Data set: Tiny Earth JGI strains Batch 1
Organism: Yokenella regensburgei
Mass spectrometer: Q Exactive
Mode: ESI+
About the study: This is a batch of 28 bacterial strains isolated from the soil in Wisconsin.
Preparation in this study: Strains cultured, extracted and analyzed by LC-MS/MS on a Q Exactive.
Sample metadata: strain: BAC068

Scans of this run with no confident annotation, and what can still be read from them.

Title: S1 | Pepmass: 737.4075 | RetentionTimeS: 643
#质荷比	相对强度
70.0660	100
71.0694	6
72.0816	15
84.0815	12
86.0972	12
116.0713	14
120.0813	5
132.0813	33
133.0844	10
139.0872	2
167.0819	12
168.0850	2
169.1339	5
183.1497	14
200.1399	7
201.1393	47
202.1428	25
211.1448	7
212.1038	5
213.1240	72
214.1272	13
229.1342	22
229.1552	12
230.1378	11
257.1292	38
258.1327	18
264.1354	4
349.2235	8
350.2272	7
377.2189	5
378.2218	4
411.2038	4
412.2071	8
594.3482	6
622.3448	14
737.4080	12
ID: By mass alone: 169.1339 C9H17N2O+, 167.0819 C8H11N2O2+, 132.0813 C9H10N+, 116.0713 C5H10NO2+, 86.0972 C5H12N+, 84.0815 C5H10N+.

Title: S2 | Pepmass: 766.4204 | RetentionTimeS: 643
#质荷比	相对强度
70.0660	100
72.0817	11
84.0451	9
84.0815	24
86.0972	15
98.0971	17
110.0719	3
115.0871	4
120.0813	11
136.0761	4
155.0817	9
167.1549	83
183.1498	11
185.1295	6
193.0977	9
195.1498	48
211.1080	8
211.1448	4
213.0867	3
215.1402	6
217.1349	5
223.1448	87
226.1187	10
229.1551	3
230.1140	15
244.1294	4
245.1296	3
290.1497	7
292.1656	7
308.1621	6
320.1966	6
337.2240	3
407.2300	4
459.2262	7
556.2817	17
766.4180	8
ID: By mass alone: 167.1549 C10H19N2+, 155.0817 C7H11N2O2+, 120.0813 C8H10N+, 98.0971 C6H12N+, 86.0972 C5H12N+, 84.0815 C5H10N+, 84.0451 C4H6NO+.

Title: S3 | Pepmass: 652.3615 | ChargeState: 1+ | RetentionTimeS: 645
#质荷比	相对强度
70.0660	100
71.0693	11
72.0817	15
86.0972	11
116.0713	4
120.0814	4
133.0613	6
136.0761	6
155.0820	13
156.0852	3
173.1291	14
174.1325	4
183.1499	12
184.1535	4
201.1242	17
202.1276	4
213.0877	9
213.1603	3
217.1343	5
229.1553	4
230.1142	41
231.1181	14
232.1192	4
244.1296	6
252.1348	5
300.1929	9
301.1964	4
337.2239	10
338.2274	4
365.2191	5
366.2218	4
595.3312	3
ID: By mass alone: 173.1291 C8H17N2O2+, 155.0820 C7H11N2O2+, 136.0761 C8H10NO+, 86.0972 C5H12N+.

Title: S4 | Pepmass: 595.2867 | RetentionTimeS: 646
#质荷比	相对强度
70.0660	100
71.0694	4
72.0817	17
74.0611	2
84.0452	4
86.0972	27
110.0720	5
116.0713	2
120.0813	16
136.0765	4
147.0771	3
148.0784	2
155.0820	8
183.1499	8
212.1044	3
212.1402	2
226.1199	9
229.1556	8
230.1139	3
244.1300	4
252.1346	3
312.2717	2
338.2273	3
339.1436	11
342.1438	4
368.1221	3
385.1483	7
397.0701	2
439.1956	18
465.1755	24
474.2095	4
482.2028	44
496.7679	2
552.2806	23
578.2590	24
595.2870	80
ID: Ion C28H40N6NaO7+, likely [M+Na]+ of C28H40N6O7; structure open. This ion alone may not settle the call.
Peak formulas, by exact mass: 70.0660 = C4H8N+; 72.0817 = C4H10N+; 86.0972 = C5H12N+; 110.0720 = C5H8N3+; 120.0813 = C8H10N+; 155.0820 = C7H11N2O2+; 183.1499 = C10H19N2O+; 226.1199 = C10H16N3O3+; 229.1556 = C11H21N2O3+; 385.1483 = C14H21N6O7+; 465.1755 = C22H26N4NaO6+; 482.2028 = C22H29N5NaO6+; 552.2806 = C27H39N5NaO6+; 578.2590 = C28H37N5NaO7+; 595.2870 = precursor

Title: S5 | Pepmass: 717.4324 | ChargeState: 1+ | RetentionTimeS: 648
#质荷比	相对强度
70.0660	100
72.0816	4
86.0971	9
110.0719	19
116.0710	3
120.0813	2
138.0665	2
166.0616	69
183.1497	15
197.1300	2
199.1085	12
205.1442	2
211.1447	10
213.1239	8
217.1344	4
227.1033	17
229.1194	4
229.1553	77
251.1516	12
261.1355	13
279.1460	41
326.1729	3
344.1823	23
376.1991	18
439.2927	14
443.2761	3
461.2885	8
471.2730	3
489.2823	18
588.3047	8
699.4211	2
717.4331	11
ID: Ion C35H57N8O8+, likely [M+H]+ of C35H56N8O8; structure open.
Peak formulas, by exact mass: 70.0660 = C4H8N+; 86.0971 = C5H12N+; 110.0719 = C5H8N3+; 166.0616 = C7H8N3O2+; 183.1497 = C10H19N2O+; 199.1085 = C9H15N2O3+; 211.1447 = C11H19N2O2+; 213.1239 = C10H17N2O3+; 227.1033 = C10H15N2O4+; 229.1553 = C11H21N2O3+; 251.1516 = C12H19N4O2+; 261.1355 = C13H17N4O2+; 279.1460 = C13H19N4O3+; 344.1823 = C15H26N3O6+; 439.2927 = C22H39N4O5+; 489.2823 = C21H39N5O8+•; 588.3047 = C29H42N5O8+; 717.4331 = precursor

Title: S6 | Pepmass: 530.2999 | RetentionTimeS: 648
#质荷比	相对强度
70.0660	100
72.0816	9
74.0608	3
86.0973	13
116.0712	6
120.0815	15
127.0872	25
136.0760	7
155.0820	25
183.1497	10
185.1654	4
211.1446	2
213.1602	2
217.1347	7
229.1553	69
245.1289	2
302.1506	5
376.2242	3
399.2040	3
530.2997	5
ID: Tentatively CCC(C)C(NC(=O)C1CCCN1C(=O)CNC(=O)C1CCCN1C(=O)C(N)Cc1ccccc1)C(=O)O or a related isomer (C27H39N5O6, [M+H]+). Likely class: Polypeptides.
Peak formulas, by exact mass: 70.0660 = C4H8N+; 72.0816 = C4H10N+; 86.0973 = C5H12N+; 116.0712 = C5H10NO2+; 120.0815 = C8H10N+; 127.0872 = C6H11N2O+; 136.0760 = C8H10NO+; 155.0820 = C7H11N2O2+; 183.1497 = C10H19N2O+; 185.1654 = C10H21N2O+; 217.1347 = C13H17N2O+; 229.1553 = C11H21N2O3+; 302.1506 = C16H20N3O3+; 530.2997 = precursor
Chance of each structure for C27H39N5O6 [M+H]+: CCC(C)C(NC(=O)C1CCCN1C(=O)CNC(=O)C1CCCN1C(=O)C(N)Cc1ccccc1)C(=O)O (23%); CC(C)CC(NC(=O)C1CCCN1C(=O)CNC(=O)C1CCCN1C(=O)C(N)Cc1ccccc1)C(=O)O (in silico) (4%); other (73%)

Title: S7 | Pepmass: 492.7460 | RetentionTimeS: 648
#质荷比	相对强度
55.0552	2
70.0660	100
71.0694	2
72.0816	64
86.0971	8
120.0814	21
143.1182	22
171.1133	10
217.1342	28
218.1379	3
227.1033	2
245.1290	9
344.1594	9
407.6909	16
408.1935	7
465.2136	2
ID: By mass alone: 171.1133 C8H15N2O2+, 143.1182 C7H15N2O+, 120.0814 C8H10N+, 86.0971 C5H12N+.

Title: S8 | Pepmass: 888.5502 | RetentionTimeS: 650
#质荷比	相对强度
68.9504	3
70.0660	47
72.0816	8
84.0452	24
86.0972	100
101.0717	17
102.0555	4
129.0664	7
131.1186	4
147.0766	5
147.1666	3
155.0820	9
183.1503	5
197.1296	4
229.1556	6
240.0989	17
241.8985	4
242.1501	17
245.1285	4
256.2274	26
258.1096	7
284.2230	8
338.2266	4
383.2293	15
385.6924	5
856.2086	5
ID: By mass alone: 155.0820 C7H11N2O2+, 147.0766 C5H11N2O3+, 129.0664 C5H9N2O2+, 101.0717 C4H9N2O+, 86.0972 C5H12N+, 84.0452 C4H6NO+.

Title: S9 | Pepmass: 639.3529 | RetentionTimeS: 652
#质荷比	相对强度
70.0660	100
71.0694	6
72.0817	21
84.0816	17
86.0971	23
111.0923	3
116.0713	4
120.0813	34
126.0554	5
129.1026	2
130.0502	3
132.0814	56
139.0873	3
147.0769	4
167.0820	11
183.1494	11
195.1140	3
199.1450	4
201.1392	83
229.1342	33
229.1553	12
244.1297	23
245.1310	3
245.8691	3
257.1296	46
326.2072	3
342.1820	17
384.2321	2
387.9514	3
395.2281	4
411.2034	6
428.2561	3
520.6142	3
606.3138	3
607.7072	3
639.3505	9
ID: Ion C33H47N6O7+, likely [M+H]+ of C33H46N6O7; structure open.
Peak formulas, by exact mass: 70.0660 = C4H8N+; 72.0817 = C4H10N+; 84.0816 = C5H10N+; 86.0971 = C5H12N+; 116.0713 = C5H10NO2+; 120.0813 = C8H10N+; 126.0554 = C6H8NO2+; 132.0814 = C9H10N+; 167.0820 = C8H11N2O2+; 183.1494 = C10H19N2O+; 199.1450 = C10H19N2O2+; 201.1392 = C13H17N2+; 229.1342 = C14H17N2O+; 229.1553 = C11H21N2O3+; 244.1297 = C10H18N3O4+; 257.1296 = C15H17N2O2+; 342.1820 = C19H24N3O3+; 411.2034 = C22H27N4O4+; 639.3505 = precursor

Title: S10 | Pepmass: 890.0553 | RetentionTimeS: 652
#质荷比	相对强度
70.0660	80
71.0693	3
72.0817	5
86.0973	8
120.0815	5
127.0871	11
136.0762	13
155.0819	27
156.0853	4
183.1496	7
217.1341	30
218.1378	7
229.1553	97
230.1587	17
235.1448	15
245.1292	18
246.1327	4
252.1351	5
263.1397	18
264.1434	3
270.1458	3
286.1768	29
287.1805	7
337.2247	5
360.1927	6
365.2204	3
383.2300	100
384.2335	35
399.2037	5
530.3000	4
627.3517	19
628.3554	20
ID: By mass alone: 155.0819 C7H11N2O2+, 136.0762 C8H10NO+, 127.0871 C6H11N2O+, 120.0815 C8H10N+, 86.0973 C5H12N+.

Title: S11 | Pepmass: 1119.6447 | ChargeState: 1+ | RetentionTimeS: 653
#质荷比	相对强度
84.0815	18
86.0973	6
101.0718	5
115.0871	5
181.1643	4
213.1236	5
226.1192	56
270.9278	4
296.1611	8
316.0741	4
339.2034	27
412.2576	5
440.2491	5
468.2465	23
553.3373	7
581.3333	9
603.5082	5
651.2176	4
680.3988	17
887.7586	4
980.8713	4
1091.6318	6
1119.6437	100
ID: By mass alone: 115.0871 C5H11N2O+, 101.0718 C4H9N2O+, 84.0815 C5H10N+.

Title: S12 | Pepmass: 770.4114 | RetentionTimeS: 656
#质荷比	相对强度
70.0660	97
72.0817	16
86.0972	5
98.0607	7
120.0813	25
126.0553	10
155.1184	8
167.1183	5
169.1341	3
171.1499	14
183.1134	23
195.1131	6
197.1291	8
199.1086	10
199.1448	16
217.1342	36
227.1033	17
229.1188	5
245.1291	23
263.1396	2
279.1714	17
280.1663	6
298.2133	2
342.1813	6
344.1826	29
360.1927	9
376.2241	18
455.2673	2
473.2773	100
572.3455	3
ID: Ion C38H56N7O10+, likely [M+H]+ of C38H55N7O10; structure open. A better scan would help confirm this.
Peak formulas, by exact mass: 70.0660 = C4H8N+; 72.0817 = C4H10N+; 86.0972 = C5H12N+; 98.0607 = C5H8NO+; 120.0813 = C8H10N+; 126.0553 = C6H8NO2+; 155.1184 = C8H15N2O+; 167.1183 = C9H15N2O+; 171.1499 = C9H19N2O+; 183.1134 = C9H15N2O2+; 195.1131 = C10H15N2O2+; 197.1291 = C10H17N2O2+; 199.1086 = C9H15N2O3+; 199.1448 = C10H19N2O2+; 217.1342 = C13H17N2O+; 227.1033 = C10H15N2O4+; 229.1188 = C10H17N2O4+; 245.1291 = C14H17N2O2+; 279.1714 = C15H23N2O3+; 280.1663 = C14H22N3O3+; 344.1826 = C15H26N3O6+; 360.1927 = C19H26N3O4+; 376.2241 = C20H30N3O4+

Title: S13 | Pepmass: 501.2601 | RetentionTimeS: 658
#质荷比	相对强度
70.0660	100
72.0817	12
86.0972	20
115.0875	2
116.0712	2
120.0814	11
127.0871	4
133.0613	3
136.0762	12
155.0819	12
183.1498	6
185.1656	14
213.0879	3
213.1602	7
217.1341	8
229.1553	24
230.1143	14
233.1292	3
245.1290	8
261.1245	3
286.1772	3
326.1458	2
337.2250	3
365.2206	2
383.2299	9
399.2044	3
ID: By mass alone: 155.0819 C7H11N2O2+, 136.0762 C8H10NO+, 120.0814 C8H10N+, 86.0972 C5H12N+.

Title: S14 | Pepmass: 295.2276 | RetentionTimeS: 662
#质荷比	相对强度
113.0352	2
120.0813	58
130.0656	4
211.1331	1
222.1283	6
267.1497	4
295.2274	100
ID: Unassigned.

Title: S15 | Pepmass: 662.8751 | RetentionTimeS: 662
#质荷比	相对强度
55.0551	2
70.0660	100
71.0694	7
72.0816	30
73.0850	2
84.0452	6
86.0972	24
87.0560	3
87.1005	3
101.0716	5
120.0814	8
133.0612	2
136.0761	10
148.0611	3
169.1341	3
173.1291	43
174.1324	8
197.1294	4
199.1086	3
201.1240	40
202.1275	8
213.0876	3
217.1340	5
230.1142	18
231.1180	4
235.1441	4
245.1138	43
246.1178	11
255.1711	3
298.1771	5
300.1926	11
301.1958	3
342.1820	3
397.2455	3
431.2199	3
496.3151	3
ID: By mass alone: 173.1291 C8H17N2O2+, 136.0761 C8H10NO+, 120.0814 C8H10N+, 86.0972 C5H12N+, 84.0452 C4H6NO+.
